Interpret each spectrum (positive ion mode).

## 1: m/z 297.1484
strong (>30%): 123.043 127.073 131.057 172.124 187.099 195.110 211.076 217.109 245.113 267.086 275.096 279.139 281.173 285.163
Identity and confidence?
Ion formula probably C19H21O3+. Much of the strong signal is not assigned to this ion. RT 169 s.

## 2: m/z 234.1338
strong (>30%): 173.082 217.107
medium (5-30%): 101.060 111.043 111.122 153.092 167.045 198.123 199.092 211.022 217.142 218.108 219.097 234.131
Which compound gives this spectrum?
Composition C10H20NO5+; not identified further. RT 172 s.

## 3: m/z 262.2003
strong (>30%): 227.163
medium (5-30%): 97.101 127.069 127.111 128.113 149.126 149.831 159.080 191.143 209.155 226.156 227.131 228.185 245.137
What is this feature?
Composition C13H28NO4+; not identified further. A better scan would help confirm this. Much of the strong signal is not assigned to this ion. RT 174 s.

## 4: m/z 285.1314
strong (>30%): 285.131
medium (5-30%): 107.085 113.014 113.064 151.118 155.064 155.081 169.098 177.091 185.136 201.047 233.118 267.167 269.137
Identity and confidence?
Ion formula probably C12H22NaO6+. This ion alone may not settle the call. RT 178 s.

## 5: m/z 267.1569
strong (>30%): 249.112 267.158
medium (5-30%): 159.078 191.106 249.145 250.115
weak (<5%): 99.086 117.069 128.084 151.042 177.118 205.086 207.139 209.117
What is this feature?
Ion formula probably C13H24NaO4+. The call may need more than this one scan. RT 179 s.

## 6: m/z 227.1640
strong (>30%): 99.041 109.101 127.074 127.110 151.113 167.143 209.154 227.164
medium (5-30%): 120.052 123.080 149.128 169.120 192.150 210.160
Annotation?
Composition C13H23O3+; not identified further. RT 179 s.

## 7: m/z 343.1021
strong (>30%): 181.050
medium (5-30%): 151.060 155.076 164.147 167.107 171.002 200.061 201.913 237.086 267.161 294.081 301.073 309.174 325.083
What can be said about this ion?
Ion formula probably C15H19O9+. A better scan would help confirm this. Much of the strong signal is not assigned to this ion. RT 179 s.

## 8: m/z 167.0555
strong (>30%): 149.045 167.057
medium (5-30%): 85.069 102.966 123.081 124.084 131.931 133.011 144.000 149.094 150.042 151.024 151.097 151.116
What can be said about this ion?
Losses from the precursor: H2O to 149.045. No confident formula. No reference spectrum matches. RT 179 s.

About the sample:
Sample origin: Homo sapiens
Acquired on: maXis
Sample: material: skin swab; method: C18 reverse phase, ESI positive, maXis; clinical group: psoriasis; extract: ethanol-water (1:1)
Study: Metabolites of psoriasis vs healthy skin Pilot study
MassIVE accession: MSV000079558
